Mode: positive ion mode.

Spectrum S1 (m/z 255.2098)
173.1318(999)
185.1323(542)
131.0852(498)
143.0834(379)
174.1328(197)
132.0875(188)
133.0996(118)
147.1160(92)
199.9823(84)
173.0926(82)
Tentative composition C19H27+. The call may need more than this one scan. Estimated probability 0.61. Retention 6.7 min.
Peaks:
- m/z 185.1323 C14H17+ loss of C5H10
- m/z 173.1318 C13H17+ loss of C6H10
- m/z 147.1160 C11H15+
- m/z 131.0852 C10H11+

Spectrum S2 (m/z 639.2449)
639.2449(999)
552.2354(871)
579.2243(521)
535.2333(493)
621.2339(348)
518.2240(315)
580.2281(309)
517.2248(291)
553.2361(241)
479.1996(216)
C35H35N4O8+; most likely C35H34N4O8 as [M+H]+. No structure assigned. Estimated probability 0.93. Retention 6.8 min.
Peaks:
- m/z 639.2449 precursor
- m/z 621.2339 C35H33N4O7+ loss of H2O
- m/z 580.2281 C33H32N4O6+•
- m/z 579.2243 C33H31N4O6+ loss of C2H4O2
- m/z 518.2240 C33H30N2O4+•

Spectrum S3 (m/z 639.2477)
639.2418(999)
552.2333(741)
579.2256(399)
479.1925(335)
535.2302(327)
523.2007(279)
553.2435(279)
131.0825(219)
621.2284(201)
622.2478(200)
C35H35N4O8+; most likely C35H34N4O8 as [M+H]+. No structure assigned. A better scan would help confirm this. Estimated probability 0.88. Retention 6.8 min.
Peaks:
- m/z 639.2418 precursor
- m/z 579.2256 C33H31N4O6+ loss of C2H4O2
- m/z 553.2435 C32H33N4O5+ loss of C3H2O3
- m/z 523.2007 C30H27N4O5+
- m/z 479.1925 C25H27N4O6+
- m/z 131.0825 C5H11N2O2+

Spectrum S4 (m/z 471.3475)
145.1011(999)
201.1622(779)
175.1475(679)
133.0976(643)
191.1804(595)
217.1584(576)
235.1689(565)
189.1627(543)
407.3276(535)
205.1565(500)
Composition C30H47O4+; not identified further. Much of the strong signal is not assigned to this ion. Retention 6.8 min.

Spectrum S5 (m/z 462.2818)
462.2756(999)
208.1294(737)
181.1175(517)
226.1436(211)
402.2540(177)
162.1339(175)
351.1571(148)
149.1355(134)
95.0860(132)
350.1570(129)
By mass alone: 95.0860 C7H11+. Retention 6.9 min.

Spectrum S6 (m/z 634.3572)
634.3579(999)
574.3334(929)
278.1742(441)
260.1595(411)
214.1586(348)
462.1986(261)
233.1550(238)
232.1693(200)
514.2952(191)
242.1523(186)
Tentative composition C34H52NO10+. Estimated probability 0.60. Retention 7.0 min.
Peaks:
- m/z 634.3579 precursor
- m/z 574.3334 C32H48NO8+ loss of C2H4O2
- m/z 514.2952 C33H40NO4+
- m/z 278.1742 C16H24NO3+
- m/z 233.1550 C15H21O2+
- m/z 232.1693 C15H22NO+
- m/z 214.1586 C15H20N+

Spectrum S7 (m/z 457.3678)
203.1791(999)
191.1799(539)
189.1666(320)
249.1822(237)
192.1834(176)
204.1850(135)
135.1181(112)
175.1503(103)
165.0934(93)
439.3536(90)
C30H49O3+; most likely C30H48O3 as [M+H]+. No structure assigned. A better scan would help confirm this. Estimated probability 0.85. Retention 7.1 min.
Ranked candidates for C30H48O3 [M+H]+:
- Oleanolic acid, CC1(C)CCC2(C(=O)O)CCC3(C)C(=CCC4C5(C)CCC(O)C(C)(C)C5CCC43C)C2C1 0.30
- Ursolic acid, CC1CCC2(C(=O)O)CCC3(C)C(=CCC4C5(C)CCC(O)C(C)(C)C5CCC43C)C2C1C 0.12
- CC(C)=C1CCC2(C(=O)O)CCC3(C)C(CCC4C5(C)CCC(O)C(C)(C)C5CCC43C)C12 0.07
- 28-oxoallobetulin, CC1(C)CCC23CCC4(C)C(CCC5C6(C)CCC(O)C(C)(C)C6CCC54C)C2C1OC3=O 0.03
- Maprounic acid, CC1(C)CCC2(C(=O)O)CC=C3C(C)(CCC4C3(C)CCC3C(C)(C)C(O)CCC43C)C2C1 0.03
- other 0.45
Peaks:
- m/z 203.1791 C15H23+
- m/z 191.1799 C14H23+
- m/z 135.1181 C10H15+

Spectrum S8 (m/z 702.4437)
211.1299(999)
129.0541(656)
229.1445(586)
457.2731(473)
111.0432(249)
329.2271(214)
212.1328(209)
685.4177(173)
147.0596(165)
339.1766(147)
Mass differences fit NH3 to 685.4177. Retention 7.3 min.

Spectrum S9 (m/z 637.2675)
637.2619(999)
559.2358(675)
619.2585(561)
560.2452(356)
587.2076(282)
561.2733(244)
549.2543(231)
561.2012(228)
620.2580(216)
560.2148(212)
Mass differences fit H2O to 619.2585. Retention 7.4 min.

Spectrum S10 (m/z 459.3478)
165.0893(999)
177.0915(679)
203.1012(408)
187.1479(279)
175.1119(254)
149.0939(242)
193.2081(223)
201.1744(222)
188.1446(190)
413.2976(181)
Tentative composition C29H47O4+. A better scan would help confirm this. Retention 7.4 min.

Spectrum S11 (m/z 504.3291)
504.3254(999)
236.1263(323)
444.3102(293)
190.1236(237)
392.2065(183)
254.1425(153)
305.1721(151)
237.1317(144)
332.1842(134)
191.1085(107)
Mass differences fit C2H4O2 to 444.3102. Retention 7.6 min.

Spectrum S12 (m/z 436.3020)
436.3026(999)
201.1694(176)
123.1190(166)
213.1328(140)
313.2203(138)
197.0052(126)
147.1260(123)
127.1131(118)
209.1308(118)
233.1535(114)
By mass alone: 127.1131 C8H15O+. Retention 7.6 min.

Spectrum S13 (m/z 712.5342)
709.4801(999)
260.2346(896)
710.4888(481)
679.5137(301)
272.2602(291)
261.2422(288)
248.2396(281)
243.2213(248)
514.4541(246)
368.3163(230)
Tentative composition C40H74NO9+. Estimated probability 0.72. Retention 7.7 min.
Peaks:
- m/z 514.4541 C38H58+•
- m/z 368.3163 C22H42NO3+
- m/z 272.2602 C16H34NO2+
- m/z 261.2422 C15H33O3+

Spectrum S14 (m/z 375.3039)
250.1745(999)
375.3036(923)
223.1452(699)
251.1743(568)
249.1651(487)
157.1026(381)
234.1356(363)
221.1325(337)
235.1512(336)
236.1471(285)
Tentative composition C28H39+. This ion alone may not settle the call. Much of the strong signal is not assigned to this ion. Retention 8.0 min.

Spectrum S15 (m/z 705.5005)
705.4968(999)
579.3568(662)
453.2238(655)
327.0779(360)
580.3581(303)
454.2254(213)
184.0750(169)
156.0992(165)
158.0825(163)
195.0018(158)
Not annotated. Retention 8.0 min.

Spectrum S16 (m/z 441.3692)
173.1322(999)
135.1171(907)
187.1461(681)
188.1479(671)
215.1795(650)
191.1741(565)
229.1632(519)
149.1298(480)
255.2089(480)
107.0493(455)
Tentative composition C30H49O2+. A better scan would help confirm this. Retention 8.1 min.

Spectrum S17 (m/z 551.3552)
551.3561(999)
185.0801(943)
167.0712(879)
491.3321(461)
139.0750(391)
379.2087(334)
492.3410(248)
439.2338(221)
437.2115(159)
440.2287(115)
C29H52NaO8+; most likely C29H52O8 as [M+Na]+. No structure assigned. Estimated probability 0.82. Retention 8.2 min.
Peaks:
- m/z 551.3561 precursor
- m/z 491.3321 C27H48NaO6+ loss of C2H4O2
- m/z 439.2338 C21H36NaO8+
- m/z 437.2115 C21H34NaO8+
- m/z 379.2087 C19H32NaO6+
- m/z 185.0801 C9H13O4+
- m/z 167.0712 C9H11O3+
- m/z 139.0750 C8H11O2+

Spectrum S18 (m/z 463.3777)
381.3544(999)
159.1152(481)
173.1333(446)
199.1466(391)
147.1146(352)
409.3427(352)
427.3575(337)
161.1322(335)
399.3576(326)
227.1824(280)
Composition C29H51O4+; not identified further. Much of the strong signal is not assigned to this ion. Retention 8.2 min.

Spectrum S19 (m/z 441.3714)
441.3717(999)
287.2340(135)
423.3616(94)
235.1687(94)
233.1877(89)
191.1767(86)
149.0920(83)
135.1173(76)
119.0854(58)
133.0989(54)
C30H49O2+; most likely C30H48O2 as [M+H]+. No structure assigned. Retention 8.2 min.

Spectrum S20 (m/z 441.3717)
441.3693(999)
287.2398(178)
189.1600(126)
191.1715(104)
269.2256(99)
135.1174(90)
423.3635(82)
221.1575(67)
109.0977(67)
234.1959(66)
Composition C30H49O2+; not identified further. A better scan would help confirm this. Retention 8.2 min.

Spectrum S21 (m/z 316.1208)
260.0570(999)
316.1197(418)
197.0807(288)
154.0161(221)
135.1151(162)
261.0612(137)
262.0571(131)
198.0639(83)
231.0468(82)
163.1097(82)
[M+H]+ of C17H18ClN3O, probably Bumetrizole, Cc1cc(-n2nc3ccc(Cl)cc3n2)c(O)c(C(C)(C)C)c1. Estimated probability 0.83. Retention 8.2 min.
Ranked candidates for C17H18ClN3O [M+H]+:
- Bumetrizole, Cc1cc(-n2nc3ccc(Cl)cc3n2)c(O)c(C(C)(C)C)c1 0.83
- other 0.17
Peaks:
- m/z 316.1197 precursor
- m/z 260.0570 C13H11ClN3O+ loss of C4H8
- m/z 154.0161 C6H5ClN3+

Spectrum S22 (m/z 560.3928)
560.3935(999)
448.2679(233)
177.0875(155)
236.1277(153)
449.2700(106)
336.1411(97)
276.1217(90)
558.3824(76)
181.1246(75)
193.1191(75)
C31H55NNaO6+; most likely C31H55NO6 as [M+Na]+. No structure assigned. A better scan would help confirm this. Estimated probability 0.74. Retention 8.3 min.
Peaks:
- m/z 560.3935 precursor
- m/z 448.2679 C23H39NNaO6+
- m/z 336.1411 C15H23NNaO6+
- m/z 193.1191 C10H18NaO2+
- m/z 177.0875 C9H14NaO2+

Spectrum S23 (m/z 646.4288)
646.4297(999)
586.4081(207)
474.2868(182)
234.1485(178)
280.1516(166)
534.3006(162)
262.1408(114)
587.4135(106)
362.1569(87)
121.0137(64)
Mass differences fit C2H4O2 to 586.4081. Retention 8.3 min.

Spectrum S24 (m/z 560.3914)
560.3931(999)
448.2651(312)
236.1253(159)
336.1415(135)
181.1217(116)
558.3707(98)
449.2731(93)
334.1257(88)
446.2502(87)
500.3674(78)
C31H55NNaO6+; most likely C31H55NO6 as [M+Na]+. No structure assigned. A better scan would help confirm this. Estimated probability 0.78. Retention 8.3 min.
Peaks:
- m/z 560.3931 precursor
- m/z 449.2731 C23H40NNaO6+•
- m/z 448.2651 C23H39NNaO6+
- m/z 446.2502 C23H37NNaO6+
- m/z 336.1415 C15H23NNaO6+
- m/z 334.1257 C15H21NNaO6+
- m/z 236.1253 C11H19NNaO3+
- m/z 181.1217 C11H17O2+

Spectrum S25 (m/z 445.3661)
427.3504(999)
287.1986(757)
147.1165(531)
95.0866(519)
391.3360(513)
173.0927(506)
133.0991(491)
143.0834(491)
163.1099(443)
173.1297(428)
Tentative composition C29H49O3+. Much of the strong signal is not assigned to this ion. Retention 8.3 min.

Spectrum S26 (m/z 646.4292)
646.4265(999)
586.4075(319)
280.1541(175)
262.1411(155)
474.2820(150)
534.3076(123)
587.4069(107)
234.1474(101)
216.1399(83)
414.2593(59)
Tentative composition C35H61NNaO8+. Estimated probability 0.69. Retention 8.4 min.
Peaks:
- m/z 586.4075 C33H57NNaO6+ loss of C2H4O2
- m/z 534.3076 C27H45NNaO8+
- m/z 474.2820 C25H41NNaO6+
- m/z 262.1411 C13H21NNaO3+
- m/z 216.1399 C14H18NO+

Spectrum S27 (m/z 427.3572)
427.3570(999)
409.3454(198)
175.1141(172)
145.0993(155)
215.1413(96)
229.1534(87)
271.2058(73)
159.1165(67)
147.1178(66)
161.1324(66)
Composition C29H47O2+; not identified further. Retention 8.5 min.

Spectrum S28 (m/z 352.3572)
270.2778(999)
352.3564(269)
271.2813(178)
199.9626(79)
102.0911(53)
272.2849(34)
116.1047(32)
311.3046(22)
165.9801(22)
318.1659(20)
C23H46NO+; most likely C23H45NO as [M+H]+. No structure assigned. Estimated probability 0.89. Retention 8.6 min.
Ranked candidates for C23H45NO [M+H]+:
- N-cyclohexylheptadecanamide, CCCCCCCCCCCCCCCCC(=O)NC1CCCCC1 0.25
- CCCCCCCCCCCCCCCC(=O)N(C)C1CCCCC1 (in silico) 0.04
- other 0.71
Peaks:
- m/z 352.3564 precursor
- m/z 270.2778 C17H36NO+ loss of C6H10
- m/z 102.0911 C5H12NO+

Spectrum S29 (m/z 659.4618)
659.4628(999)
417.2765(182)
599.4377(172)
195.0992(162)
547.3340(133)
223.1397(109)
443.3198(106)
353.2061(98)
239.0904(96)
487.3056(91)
Tentative composition C36H64N2NaO7+. The call may need more than this one scan. Estimated probability 0.59. Retention 8.6 min.
Peaks:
- m/z 659.4628 precursor
- m/z 599.4377 C34H60N2NaO5+ loss of C2H4O2
- m/z 547.3340 C28H48N2NaO7+
- m/z 487.3056 C27H44NaO6+
- m/z 417.2765 C24H37N2O4+

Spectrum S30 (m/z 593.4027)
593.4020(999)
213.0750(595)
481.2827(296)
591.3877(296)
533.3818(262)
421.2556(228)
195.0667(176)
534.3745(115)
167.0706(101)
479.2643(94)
[M+Na]+ of C32H58O8; best candidate, uncertain: tris(2-ethylhexyl) 2-acetyloxypropane-1,2,3-tricarboxylate, CCCCC(CC)COC(=O)CC(CC(=O)OCC(CC)CCCC)(OC(C)=O)C(=O)OCC(CC)CCCC. Estimated probability 0.54. Retention 8.7 min.
Ranked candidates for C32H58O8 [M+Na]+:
- tris(2-ethylhexyl) 2-acetyloxypropane-1,2,3-tricarboxylate, CCCCC(CC)COC(=O)CC(CC(=O)OCC(CC)CCCC)(OC(C)=O)C(=O)OCC(CC)CCCC 0.54
- CC(=O)OC(CC(=O)OCCCCCC(C)C)(CC(=O)OCCCCCC(C)C)C(=O)OCCCCCC(C)C 0.06
- other 0.40
Peaks:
- m/z 593.4020 precursor
- m/z 533.3818 C30H54NaO6+ loss of C2H4O2
- m/z 479.2643 C24H40NaO8+
- m/z 421.2556 C22H38NaO6+
- m/z 195.0667 C10H11O4+
- m/z 167.0706 C9H11O3+

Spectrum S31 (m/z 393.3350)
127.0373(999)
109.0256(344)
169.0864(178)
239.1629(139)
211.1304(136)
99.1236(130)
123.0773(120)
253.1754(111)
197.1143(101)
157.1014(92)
By mass alone: 157.1014 C12H13+. Retention 8.8 min.

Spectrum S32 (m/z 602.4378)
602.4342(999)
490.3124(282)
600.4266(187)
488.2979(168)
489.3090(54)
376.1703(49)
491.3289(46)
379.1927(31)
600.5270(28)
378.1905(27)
Tentative composition C34H61NNaO6+. Estimated probability 0.60. Retention 8.9 min.
Peaks:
- m/z 602.4342 precursor
- m/z 490.3124 C26H45NNaO6+
- m/z 489.3090 C26H44NNaO6+•
- m/z 488.2979 C26H43NNaO6+
- m/z 378.1905 C18H29NNaO6+
- m/z 376.1703 C18H27NNaO6+

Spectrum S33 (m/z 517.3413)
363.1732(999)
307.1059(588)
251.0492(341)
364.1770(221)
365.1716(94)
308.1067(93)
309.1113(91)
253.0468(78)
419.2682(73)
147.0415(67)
Tentative formulas, best first: C33H45N2O3+ (62% of fragment height). Retention 8.9 min.

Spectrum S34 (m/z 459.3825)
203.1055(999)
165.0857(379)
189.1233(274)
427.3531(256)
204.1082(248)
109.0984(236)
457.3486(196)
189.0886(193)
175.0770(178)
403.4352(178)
Composition C30H51O3+; not identified further. Much of the strong signal is not assigned to this ion. Retention 9.0 min.

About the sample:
Organism or sample type: Trachymyrmex septentrionalis fungus garden (with Leucoagaricus fungus)
MS platform: maXis
Method: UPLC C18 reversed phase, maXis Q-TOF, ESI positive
Setting: North Carolina (colony collection site)
Health: healthy
Latitude and longitude as deposited: 34.92 N, 79.35 W
Material: fungus garden
Extract: dichloromethane-methanol 2:1
Study: Fungus-growing T. septentrionalis Gardens Extracts LC-MS/MS
Repository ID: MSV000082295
